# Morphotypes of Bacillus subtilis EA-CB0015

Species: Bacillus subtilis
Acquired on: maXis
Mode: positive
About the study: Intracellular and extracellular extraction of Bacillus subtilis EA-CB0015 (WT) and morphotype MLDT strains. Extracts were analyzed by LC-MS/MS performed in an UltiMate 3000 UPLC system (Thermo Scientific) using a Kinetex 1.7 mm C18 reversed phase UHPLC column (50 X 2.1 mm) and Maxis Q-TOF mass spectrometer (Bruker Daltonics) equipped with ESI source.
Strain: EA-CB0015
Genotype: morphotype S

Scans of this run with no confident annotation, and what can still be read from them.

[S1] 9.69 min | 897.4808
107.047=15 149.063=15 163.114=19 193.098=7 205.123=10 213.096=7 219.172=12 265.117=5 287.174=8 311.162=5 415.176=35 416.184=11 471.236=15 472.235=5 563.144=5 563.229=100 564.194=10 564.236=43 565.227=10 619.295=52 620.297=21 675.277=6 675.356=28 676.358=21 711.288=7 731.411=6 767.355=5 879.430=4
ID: Tentative composition C53H69O12+.
Structure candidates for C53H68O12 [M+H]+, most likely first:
- CC(C)(C)c1cc(CCC(=O)OCC(COC(=O)CCc2ccc(O)cc2)(COC(=O)CCc2ccc(O)cc2)COC(=O)CCc2cc(C(C)(C)C)c(O)c(C(C)(C)C)c2)ccc1O (in silico) 0.14
- not listed 0.86
Peak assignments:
- 711.288 = C41H43O11+
- 675.356 = C40H51O9+
- 675.277 = C38H43O11+
- 619.295 = C36H43O9+
- 563.229 = C32H35O9+
- 415.176 = C23H27O7+
- 213.096 = C7H17O7+
- 205.123 = C13H17O2+

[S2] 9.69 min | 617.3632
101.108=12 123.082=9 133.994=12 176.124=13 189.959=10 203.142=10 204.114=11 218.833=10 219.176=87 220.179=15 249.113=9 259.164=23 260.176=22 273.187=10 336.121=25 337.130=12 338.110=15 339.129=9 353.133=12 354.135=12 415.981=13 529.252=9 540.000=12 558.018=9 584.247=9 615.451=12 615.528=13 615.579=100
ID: Small ions: 123.082 C8H11O+, 101.108 C5H13N2+. No confident formula. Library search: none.

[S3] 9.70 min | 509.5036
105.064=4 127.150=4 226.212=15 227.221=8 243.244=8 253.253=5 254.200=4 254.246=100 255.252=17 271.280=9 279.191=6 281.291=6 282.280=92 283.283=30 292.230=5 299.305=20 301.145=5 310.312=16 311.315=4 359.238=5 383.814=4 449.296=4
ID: Tentative composition C32H65N2O2+. A better scan would help confirm this.

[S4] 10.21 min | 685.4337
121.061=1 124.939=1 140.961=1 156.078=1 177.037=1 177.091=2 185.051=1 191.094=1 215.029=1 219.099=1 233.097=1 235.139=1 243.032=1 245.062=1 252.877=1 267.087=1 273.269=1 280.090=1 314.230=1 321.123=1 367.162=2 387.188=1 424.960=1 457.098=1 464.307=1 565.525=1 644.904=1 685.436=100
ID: The ion is C42H63NaO4P+. This ion alone may not settle the call.

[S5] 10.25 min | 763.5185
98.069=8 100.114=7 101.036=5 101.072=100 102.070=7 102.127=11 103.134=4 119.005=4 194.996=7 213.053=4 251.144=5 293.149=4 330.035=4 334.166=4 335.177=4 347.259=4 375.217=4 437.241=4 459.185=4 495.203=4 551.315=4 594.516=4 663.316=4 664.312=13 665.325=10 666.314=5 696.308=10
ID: Small ions: 102.127 C6H16N+, 101.072 C4H9N2O+. No confident formula. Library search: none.

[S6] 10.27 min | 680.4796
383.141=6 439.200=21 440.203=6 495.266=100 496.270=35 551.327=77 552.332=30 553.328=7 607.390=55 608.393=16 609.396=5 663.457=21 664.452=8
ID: [M+NH4]+ of C42H63O4P, probably Tris(2,4-di-tert-butylphenyl)phosphate, CC(C)(C)c1ccc(OP(=O)(Oc2ccc(C(C)(C)C)cc2C(C)(C)C)Oc2ccc(C(C)(C)C)cc2C(C)(C)C)c(C(C)(C)C)c1.
Structure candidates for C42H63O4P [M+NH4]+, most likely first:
- Tris(2,4-di-tert-butylphenyl)phosphate, CC(C)(C)c1ccc(OP(=O)(Oc2ccc(C(C)(C)C)cc2C(C)(C)C)Oc2ccc(C(C)(C)C)cc2C(C)(C)C)c(C(C)(C)C)c1 0.80
- not listed 0.20
Peak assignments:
- 664.452 = C41H63NO4P+ (loss of CH4)
- 663.457 = C42H64O4P+ (loss of NH3)
- 607.390 = C38H56O4P+ (loss of C4H11N)
- 551.327 = C34H48O4P+
- 495.266 = C30H40O4P+
- 383.141 = C22H24O4P+

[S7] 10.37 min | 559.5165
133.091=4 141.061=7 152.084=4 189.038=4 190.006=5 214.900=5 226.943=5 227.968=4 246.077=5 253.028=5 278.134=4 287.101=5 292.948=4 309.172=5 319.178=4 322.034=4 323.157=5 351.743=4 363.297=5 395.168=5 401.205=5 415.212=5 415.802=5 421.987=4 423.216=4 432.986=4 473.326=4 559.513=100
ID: The ion is C34H68N2NaO2+. This ion alone may not settle the call.

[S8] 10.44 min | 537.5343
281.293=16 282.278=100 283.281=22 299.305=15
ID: [M+H]+ of C34H68N2O2; a weak lead is N-[2-(hexadecanoylamino)ethyl]hexadecanamide, CCCCCCCCCCCCCCCC(=O)NCCNC(=O)CCCCCCCCCCCCCCC or something close to it.
Structure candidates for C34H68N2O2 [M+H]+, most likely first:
- N-[2-(hexadecanoylamino)ethyl]hexadecanamide, CCCCCCCCCCCCCCCC(=O)NCCNC(=O)CCCCCCCCCCCCCCC 0.68
- not listed 0.32
Peak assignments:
- 299.305 = C18H39N2O+
- 282.278 = C18H36NO+

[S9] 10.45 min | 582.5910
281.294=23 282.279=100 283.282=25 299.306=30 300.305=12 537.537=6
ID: Ion C36H76N3O2+, likely [M+NH4]+ of C36H72N2O2; structure open.
Structure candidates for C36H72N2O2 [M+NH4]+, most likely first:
- N-[2-(hexadecanoylamino)ethyl]octadecanamide, CCCCCCCCCCCCCCCCCC(=O)NCCNC(=O)CCCCCCCCCCCCCCC 0.48
- not listed 0.52
Peak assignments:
- 537.537 = C34H69N2O2+ (loss of C2H7N)
- 299.306 = C18H39N2O+
- 282.279 = C18H36NO+
- 281.294 = C18H37N2+

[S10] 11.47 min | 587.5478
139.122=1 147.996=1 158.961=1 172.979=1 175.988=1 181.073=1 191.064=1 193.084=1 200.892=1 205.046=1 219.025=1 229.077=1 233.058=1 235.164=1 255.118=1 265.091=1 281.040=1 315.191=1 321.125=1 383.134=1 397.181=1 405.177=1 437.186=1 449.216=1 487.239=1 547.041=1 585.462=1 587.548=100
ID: The ion is C36H72N2NaO2+. This ion alone may not settle the call.

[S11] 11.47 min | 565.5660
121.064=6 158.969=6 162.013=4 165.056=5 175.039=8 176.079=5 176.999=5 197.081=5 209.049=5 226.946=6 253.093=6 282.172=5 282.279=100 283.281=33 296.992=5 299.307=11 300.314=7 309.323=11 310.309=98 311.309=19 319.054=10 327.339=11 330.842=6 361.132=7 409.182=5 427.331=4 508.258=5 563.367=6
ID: Tentative composition C36H73N2O2+.
Structure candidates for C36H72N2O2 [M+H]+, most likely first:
- N-[2-(hexadecanoylamino)ethyl]octadecanamide, CCCCCCCCCCCCCCCCCC(=O)NCCNC(=O)CCCCCCCCCCCCCCC 0.21
- N-[4-(hexadecanoylamino)butyl]hexadecanamide, CCCCCCCCCCCCCCCC(=O)NCCCCNC(=O)CCCCCCCCCCCCCCC 0.08
- not listed 0.71
Peak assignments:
- 327.339 = C20H43N2O+
- 311.309 = C19H39N2O+
- 310.309 = C20H40NO+
- 299.307 = C18H39N2O+
- 282.279 = C18H36NO+
- 121.064 = C8H9O+

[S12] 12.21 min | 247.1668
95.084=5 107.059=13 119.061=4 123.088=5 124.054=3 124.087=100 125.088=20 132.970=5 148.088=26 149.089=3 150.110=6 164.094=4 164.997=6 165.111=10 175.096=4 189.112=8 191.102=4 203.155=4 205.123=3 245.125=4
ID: Tentative composition C12H19N6+. A better scan would help confirm this.
Peak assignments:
- 148.088 = C8H10N3+ (loss of C4H9N3)
- 124.087 = C6H10N3+
- 119.061 = C7H7N2+
- 107.059 = C6H7N2+

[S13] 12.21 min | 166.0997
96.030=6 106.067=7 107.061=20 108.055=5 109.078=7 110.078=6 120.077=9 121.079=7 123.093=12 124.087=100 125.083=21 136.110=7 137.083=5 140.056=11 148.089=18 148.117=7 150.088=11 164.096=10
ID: Neutral losses: H2O to 148.089. Small ions: 123.093 C7H11N2+, 109.078 C6H9N2+. No confident formula. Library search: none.

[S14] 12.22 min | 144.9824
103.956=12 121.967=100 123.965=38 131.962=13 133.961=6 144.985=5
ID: Likely inorganic or metal-containing ion.

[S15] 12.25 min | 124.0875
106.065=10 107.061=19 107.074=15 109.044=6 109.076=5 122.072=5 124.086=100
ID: Tentative composition C6H10N3+.

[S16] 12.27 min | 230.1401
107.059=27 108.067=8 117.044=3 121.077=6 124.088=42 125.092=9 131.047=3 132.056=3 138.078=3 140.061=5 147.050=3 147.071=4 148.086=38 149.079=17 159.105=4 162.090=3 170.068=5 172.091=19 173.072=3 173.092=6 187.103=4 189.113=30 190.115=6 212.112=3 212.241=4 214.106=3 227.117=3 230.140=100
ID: The ion is C12H16N5+. A better scan would help confirm this.
Peak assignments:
- 230.140 = C12H16N5+ (precursor)
- 189.113 = C10H13N4+ (loss of C2H3N)
- 138.078 = C5H8N5+ (loss of C7H8)
- 132.056 = C7H6N3+ (loss of C5H10N2)
- 124.088 = C6H10N3+
- 121.077 = C7H9N2+
- 117.044 = C7H5N2+
- 107.059 = C6H7N2+

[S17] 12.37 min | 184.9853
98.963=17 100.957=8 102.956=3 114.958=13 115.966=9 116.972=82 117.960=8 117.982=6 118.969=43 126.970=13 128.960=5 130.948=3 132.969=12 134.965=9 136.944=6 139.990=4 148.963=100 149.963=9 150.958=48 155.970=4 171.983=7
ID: Likely inorganic or metal-containing ion.

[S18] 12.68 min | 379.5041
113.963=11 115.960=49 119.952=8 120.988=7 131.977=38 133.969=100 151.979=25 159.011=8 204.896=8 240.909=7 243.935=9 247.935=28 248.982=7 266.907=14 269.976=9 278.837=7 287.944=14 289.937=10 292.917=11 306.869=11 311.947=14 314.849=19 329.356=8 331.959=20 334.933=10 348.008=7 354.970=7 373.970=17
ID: Likely inorganic or metal-containing ion.

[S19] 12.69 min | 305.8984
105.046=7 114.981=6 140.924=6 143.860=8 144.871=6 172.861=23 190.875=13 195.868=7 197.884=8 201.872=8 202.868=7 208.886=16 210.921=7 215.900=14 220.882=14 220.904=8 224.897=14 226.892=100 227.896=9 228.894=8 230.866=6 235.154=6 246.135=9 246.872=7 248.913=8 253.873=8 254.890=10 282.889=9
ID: Likely inorganic or metal-containing ion. A better scan would help confirm this.
